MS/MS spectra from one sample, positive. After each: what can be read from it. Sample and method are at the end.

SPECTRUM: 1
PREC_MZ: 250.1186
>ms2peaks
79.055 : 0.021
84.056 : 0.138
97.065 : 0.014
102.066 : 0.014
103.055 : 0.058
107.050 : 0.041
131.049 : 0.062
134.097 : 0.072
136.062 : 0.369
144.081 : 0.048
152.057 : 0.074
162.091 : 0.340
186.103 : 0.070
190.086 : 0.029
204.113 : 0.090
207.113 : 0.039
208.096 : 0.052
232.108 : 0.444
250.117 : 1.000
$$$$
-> Precursor loses H2O to 232.108, CH2O2 to 204.113, CH2O2 + H2O to 186.103. Small ions: 144.081 C10H10N+, 134.097 C9H12N+, 107.050 C7H7O+, 103.055 C8H7+. Collision energy 27.5.

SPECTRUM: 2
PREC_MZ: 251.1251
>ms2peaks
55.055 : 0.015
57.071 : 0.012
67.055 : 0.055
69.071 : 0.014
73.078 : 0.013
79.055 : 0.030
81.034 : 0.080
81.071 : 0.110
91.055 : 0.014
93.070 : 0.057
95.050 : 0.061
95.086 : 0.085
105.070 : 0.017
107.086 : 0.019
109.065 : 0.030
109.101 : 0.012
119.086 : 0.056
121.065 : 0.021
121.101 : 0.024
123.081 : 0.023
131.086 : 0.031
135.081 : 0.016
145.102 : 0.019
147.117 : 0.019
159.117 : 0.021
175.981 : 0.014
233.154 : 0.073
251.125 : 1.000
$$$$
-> Likely formula C12H20O4 ([M+Na]+, ion C12H20NaO4+). Confidence 0.76. Collision energy 27.5.
Assigned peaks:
251.125 C12H20NaO4+ (precursor)
159.117 C12H15+ loss of H5NaO4
147.117 C11H15+ loss of CH5NaO4
145.102 C11H13+ loss of CH7NaO4
135.081 C9H11O+ loss of C3H9NaO3
131.086 C10H11+ loss of C2H9NaO4
123.081 C8H11O+ loss of C4H9NaO3
121.101 C9H13+ loss of C3H7NaO4
121.065 C8H9O+ loss of C4H11NaO3
119.086 C9H11+ loss of C3H9NaO4
109.101 C8H13+ loss of C4H7NaO4
109.065 C7H9O+ loss of C5H11NaO3
107.086 C8H11+ loss of C4H9NaO4
105.070 C8H9+ loss of C4H11NaO4
95.086 C7H11+ loss of C5H9NaO4
95.050 C6H7O+ loss of C6H13NaO3
93.070 C7H9+ loss of C5H11NaO4
91.055 C7H7+ loss of C5H13NaO4
81.071 C6H9+ loss of C6H11NaO4
81.034 C5H5O+ loss of C7H15NaO3
79.055 C6H7+ loss of C6H13NaO4
69.071 C5H9+ loss of C7H11NaO4
67.055 C5H7+ loss of C7H13NaO4
57.071 C4H9+ loss of C8H11NaO4
55.055 C4H7+ loss of C8H13NaO4

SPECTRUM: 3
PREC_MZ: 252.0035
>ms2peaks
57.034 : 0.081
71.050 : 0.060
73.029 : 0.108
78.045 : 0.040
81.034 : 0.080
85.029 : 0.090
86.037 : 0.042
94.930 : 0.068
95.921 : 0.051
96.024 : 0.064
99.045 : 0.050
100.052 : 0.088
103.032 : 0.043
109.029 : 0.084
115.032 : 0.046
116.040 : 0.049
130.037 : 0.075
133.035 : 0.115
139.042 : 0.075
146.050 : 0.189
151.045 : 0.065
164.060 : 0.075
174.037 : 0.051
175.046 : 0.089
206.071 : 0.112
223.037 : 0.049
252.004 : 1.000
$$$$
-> Small ions: 73.029 C3H5O2+. Collision energy 27.5.

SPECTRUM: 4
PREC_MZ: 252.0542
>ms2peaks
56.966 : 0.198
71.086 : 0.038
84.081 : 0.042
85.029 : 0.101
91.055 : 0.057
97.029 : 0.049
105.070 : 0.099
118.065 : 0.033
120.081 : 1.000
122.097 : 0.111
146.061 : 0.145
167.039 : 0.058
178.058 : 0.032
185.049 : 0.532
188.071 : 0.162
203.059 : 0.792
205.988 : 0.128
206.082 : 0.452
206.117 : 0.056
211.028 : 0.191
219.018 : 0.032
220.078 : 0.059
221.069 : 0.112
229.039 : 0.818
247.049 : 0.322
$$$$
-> Small ions: 120.081 C8H10N+, 105.070 C8H9+, 91.055 C7H7+, 85.029 C4H5O2+. Collision energy 27.5.

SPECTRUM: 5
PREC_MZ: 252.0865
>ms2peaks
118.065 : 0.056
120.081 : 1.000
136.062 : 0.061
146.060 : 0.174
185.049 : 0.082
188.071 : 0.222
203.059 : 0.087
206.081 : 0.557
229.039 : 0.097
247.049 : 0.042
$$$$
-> Likely n-carboxyacetyl-d-phenylalanine, O=C(O)CC(=O)NC(Cc1ccccc1)C(=O)O (C12H13NO5, [M+H]+). Likely class: Carboxylic acids and derivatives. Confidence 0.74. Collision energy 27.5.
Possible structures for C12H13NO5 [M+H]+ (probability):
n-carboxyacetyl-d-phenylalanine, O=C(O)CC(=O)NC(Cc1ccccc1)C(=O)O (0.74)
not listed (0.26)
Assigned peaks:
206.081 C11H12NO3+ loss of CH2O2
188.071 C11H10NO2+ loss of CH2O2 + H2O
146.060 C9H8NO+ loss of C3H6O4
120.081 C8H10N+ phenylalanine immonium
118.065 C8H8N+ loss of C4H6O5

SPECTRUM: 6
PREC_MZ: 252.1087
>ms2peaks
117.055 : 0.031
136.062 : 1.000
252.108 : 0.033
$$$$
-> Tentatively Deoxyadenosine, Nc1ncnc2c1ncn2C1CC(O)C(CO)O1 (C10H13N5O3, [M+H]+). Confidence 0.55. Collision energy 27.5.
Possible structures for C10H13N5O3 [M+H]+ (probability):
Deoxyadenosine, Nc1ncnc2c1ncn2C1CC(O)C(CO)O1 (0.55)
5'-deoxyadenosine, CC1OC(n2cnc3c(N)ncnc32)C(O)C1O (0.05)
not listed (0.40)
Assigned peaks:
252.108 C10H14N5O3+ (precursor)
136.062 C5H6N5+ loss of C5H8O3

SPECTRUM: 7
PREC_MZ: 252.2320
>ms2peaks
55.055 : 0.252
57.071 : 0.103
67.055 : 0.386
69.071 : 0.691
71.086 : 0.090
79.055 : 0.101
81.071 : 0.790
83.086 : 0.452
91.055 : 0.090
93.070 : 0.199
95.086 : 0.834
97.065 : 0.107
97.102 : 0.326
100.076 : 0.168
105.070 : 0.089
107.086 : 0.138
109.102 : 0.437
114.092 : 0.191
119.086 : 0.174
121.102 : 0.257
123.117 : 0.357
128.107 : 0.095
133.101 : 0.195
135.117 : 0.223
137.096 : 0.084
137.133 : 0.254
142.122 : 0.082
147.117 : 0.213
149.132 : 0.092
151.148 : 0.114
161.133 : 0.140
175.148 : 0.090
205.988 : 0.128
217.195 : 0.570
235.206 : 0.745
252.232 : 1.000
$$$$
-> A weak lead: FA 16:2 amide, C16H29NO, [M+H]+. Confidence 0.54. Collision energy 27.5.
Assigned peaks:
252.232 C16H30NO+ (precursor)
235.206 C16H27O+ loss of NH3
217.195 C16H25+ loss of H2O + NH3
175.148 C13H19+ loss of C3H11NO
151.148 C11H19+ loss of C5H11NO
149.132 C11H17+ loss of C5H13NO
142.122 C8H16NO+ loss of C8H14
137.133 C10H17+ loss of C6H13NO
137.096 C9H13O+ loss of C7H17N
135.117 C10H15+ loss of C6H15NO
133.101 C10H13+ loss of C6H17NO
128.107 C7H14NO+ loss of C9H16
123.117 C9H15+ loss of C7H15NO
121.102 C9H13+ loss of C7H17NO
119.086 C9H11+ loss of C7H19NO
114.092 C6H12NO+ loss of C10H18
109.102 C8H13+ loss of C8H17NO
107.086 C8H11+ loss of C8H19NO
105.070 C8H9+ loss of C8H21NO
100.076 C5H10NO+ loss of C11H20
97.102 C7H13+ loss of C9H17NO
97.065 C6H9O+ loss of C10H21N
95.086 C7H11+ loss of C9H19NO
93.070 C7H9+ loss of C9H21NO
91.055 C7H7+ loss of C9H23NO
83.086 C6H11+ loss of C10H19NO
81.071 C6H9+ loss of C10H21NO
79.055 C6H7+ loss of C10H23NO
71.086 C5H11+ loss of C11H19NO
69.071 C5H9+ loss of C11H21NO
67.055 C5H7+ loss of C11H23NO
57.071 C4H9+ loss of C12H21NO
55.055 C4H7+ loss of C12H23NO

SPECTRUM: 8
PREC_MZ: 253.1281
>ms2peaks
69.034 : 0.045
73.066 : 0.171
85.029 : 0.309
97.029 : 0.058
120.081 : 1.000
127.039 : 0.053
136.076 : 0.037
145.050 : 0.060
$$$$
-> Precursor loses C6H12O6 to 73.066. Small ions: 120.081 C8H10N+, 97.029 C5H5O2+, 85.029 C4H5O2+. Collision energy 27.5.

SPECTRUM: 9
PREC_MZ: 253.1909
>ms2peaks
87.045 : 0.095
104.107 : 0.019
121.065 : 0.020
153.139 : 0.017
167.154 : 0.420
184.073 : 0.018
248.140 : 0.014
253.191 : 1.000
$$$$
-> Likely formula C14H24N2O2 ([M+H]+, ion C14H25N2O2+). Confidence 0.73. Collision energy 27.5.
Assigned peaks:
253.191 C14H25N2O2+ (precursor)
167.154 C10H19N2+ loss of C4H6O2
153.139 C9H17N2+ loss of C5H8O2
121.065 C8H9O+ loss of C6H16N2O
104.107 C5H14NO+ loss of C9H11NO
87.045 C4H7O2+ loss of C10H18N2

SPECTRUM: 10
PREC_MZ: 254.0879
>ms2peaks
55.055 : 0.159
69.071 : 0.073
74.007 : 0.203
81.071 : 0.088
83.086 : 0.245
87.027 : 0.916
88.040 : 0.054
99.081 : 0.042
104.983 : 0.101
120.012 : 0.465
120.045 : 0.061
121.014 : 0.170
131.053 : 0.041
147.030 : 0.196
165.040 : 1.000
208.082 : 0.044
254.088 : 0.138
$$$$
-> Tentative composition C9H20NO3S2+. Confidence 0.51. Collision energy 27.5.
Assigned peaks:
254.088 C9H20NO3S2+ (precursor)
208.082 C8H18NOS2+ loss of CH2O2
165.040 C6H13OS2+ loss of C3H7NO2
147.030 C6H11S2+ loss of C3H9NO3
131.053 C6H11OS+ loss of C3H9NO2S
120.045 C7H6NO+ loss of C2H14O2S2
120.012 C3H6NO2S+ loss of C6H14OS
104.983 C3H5S2+ loss of C6H15NO3
99.081 C6H11O+ loss of C3H9NO2S2
88.040 C3H6NO2+ loss of C6H14OS2
87.027 C4H7S+ loss of C5H13NO3S
83.086 C6H11+ loss of C3H9NO3S2
81.071 C6H9+ loss of C3H11NO3S2
74.007 C2H4NS+ loss of C7H16O3S
69.071 C5H9+ loss of C4H11NO3S2
55.055 C4H7+ loss of C5H13NO3S2

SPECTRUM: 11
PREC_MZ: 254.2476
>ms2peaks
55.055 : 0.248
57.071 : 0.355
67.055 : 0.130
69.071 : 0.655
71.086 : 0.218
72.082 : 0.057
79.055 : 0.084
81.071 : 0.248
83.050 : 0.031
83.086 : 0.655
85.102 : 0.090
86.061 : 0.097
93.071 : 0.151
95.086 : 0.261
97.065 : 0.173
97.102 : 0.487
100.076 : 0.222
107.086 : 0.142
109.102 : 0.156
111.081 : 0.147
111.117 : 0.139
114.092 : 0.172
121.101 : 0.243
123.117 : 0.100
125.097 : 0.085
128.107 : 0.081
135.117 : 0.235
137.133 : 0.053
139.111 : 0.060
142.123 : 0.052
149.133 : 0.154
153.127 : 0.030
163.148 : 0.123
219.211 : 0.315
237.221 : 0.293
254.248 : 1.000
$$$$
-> Likely formula C16H31NO ([M+H]+, ion C16H32NO+). Likely class: Fatty Acyls. Confidence 0.75. Collision energy 27.5.
Assigned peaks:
254.248 C16H32NO+ (precursor)
237.221 C16H29O+ loss of NH3
219.211 C16H27+ loss of H2O + NH3
153.127 C10H17O+ loss of C6H15N
142.123 C8H16NO+ loss of C8H16
139.111 C9H15O+ loss of C7H17N
137.133 C10H17+ loss of C6H15NO
135.117 C10H15+ loss of C6H17NO
128.107 C7H14NO+ loss of C9H18
125.097 C8H13O+ loss of C8H19N
123.117 C9H15+ loss of C7H17NO
121.101 C9H13+ loss of C7H19NO
114.092 C6H12NO+ loss of C10H20
111.117 C8H15+ loss of C8H17NO
111.081 C7H11O+ loss of C9H21N
109.102 C8H13+ loss of C8H19NO
107.086 C8H11+ loss of C8H21NO
100.076 C5H10NO+ loss of C11H22
97.102 C7H13+ loss of C9H19NO
97.065 C6H9O+ loss of C10H23N
95.086 C7H11+ loss of C9H21NO
93.071 C7H9+ loss of C9H23NO
86.061 C4H8NO+ loss of C12H24
85.102 C6H13+ loss of C10H19NO
83.086 C6H11+ loss of C10H21NO
83.050 C5H7O+ loss of C11H25N
81.071 C6H9+ loss of C10H23NO
79.055 C6H7+ loss of C10H25NO
72.082 C4H10N+ loss of C12H22O
71.086 C5H11+ loss of C11H21NO
69.071 C5H9+ loss of C11H23NO
67.055 C5H7+ loss of C11H25NO
57.071 C4H9+ loss of C12H23NO
55.055 C4H7+ loss of C12H25NO

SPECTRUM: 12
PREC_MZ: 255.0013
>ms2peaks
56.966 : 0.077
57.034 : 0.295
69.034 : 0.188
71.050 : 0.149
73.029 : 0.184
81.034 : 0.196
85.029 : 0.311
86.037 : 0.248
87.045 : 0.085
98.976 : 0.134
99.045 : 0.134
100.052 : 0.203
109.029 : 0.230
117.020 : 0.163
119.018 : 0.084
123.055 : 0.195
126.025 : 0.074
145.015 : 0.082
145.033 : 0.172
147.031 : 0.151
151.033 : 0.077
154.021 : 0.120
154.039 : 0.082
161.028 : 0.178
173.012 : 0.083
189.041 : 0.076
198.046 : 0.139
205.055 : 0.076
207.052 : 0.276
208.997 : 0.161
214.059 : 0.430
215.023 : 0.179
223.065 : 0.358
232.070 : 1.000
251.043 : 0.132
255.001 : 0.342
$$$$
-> Precursor loses CH2O2 to 208.997. Small ions: 73.029 C3H5O2+. Collision energy 27.5.

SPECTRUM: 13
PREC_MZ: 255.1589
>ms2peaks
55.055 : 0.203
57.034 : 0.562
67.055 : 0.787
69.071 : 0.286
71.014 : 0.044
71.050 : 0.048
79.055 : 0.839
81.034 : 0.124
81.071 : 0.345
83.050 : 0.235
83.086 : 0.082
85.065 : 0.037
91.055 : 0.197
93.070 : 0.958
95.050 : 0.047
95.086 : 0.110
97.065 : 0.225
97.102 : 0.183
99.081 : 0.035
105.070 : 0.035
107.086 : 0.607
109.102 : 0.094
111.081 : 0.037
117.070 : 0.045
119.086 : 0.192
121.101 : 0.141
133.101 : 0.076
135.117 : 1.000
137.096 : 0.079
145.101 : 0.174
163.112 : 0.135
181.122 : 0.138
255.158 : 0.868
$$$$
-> Likely formula C14H22O4 ([M+H]+, ion C14H23O4+). Confidence 0.72. Collision energy 27.5.
Assigned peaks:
255.158 C14H23O4+ (precursor)
163.112 C11H15O+ loss of C3H8O3
145.101 C11H13+ loss of C3H10O4
137.096 C9H13O+ loss of C5H10O3
135.117 C10H15+ loss of C4H8O4
133.101 C10H13+ loss of C4H10O4
121.101 C9H13+ loss of C5H10O4
119.086 C9H11+ loss of C5H12O4
117.070 C9H9+ loss of C5H14O4
109.102 C8H13+ loss of C6H10O4
107.086 C8H11+ loss of C6H12O4
97.102 C7H13+ loss of C7H10O4
97.065 C6H9O+ loss of C8H14O3
95.086 C7H11+ loss of C7H12O4
95.050 C6H7O+ loss of C8H16O3
93.070 C7H9+ loss of C7H14O4
91.055 C7H7+ loss of C7H16O4
83.086 C6H11+ loss of C8H12O4
83.050 C5H7O+ loss of C9H16O3
81.071 C6H9+ loss of C8H14O4
81.034 C5H5O+ loss of C9H18O3
79.055 C6H7+ loss of C8H16O4
71.050 C4H7O+ loss of C10H16O3
71.014 C3H3O2+ loss of C11H20O2
69.071 C5H9+ loss of C9H14O4
67.055 C5H7+ loss of C9H16O4
57.034 C3H5O+ loss of C11H18O3
55.055 C4H7+

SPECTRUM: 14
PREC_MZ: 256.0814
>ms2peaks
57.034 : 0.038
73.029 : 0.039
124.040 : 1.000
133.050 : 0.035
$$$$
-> Likely ribosylnicotinic acid, O=C([O-])c1ccc[n+](C2OC(CO)C(O)C2O)c1 (C11H14NO6, [M]+). Likely class: Organooxygen compounds. Confidence 0.83. Collision energy 27.5.
Possible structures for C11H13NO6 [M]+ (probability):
ribosylnicotinic acid, O=C([O-])c1ccc[n+](C2OC(CO)C(O)C2O)c1 (0.83)
not listed (0.17)
Assigned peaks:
124.040 C6H6NO2+ loss of C5H8O4

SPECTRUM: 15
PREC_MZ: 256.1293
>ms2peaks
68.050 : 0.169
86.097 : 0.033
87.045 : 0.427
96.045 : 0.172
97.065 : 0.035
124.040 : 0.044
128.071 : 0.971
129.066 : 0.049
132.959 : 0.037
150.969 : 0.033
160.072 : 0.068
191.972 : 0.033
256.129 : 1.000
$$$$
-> Formula candidates: C11H18N3O4+ (score 0.55, explains 75%). The first would be C11H17N3O4 as [M+H]+. Assuming C11H18N3O4+: fragment formulas: 160.072 C5H10N3O3+, 129.066 C5H9N2O2+, 128.071 C6H10NO2+, 124.040 C6H6NO2+, 96.045 C5H6NO+, 87.045 C4H7O2+, 68.050 C4H6N+. Collision energy 27.5.

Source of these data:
Organism listed for the study: Astragalus membranaceus
Instrument: Q Exactive
Project: Reference metabolome of Astragalus membranaceus, several tissues, redundant spectra removed
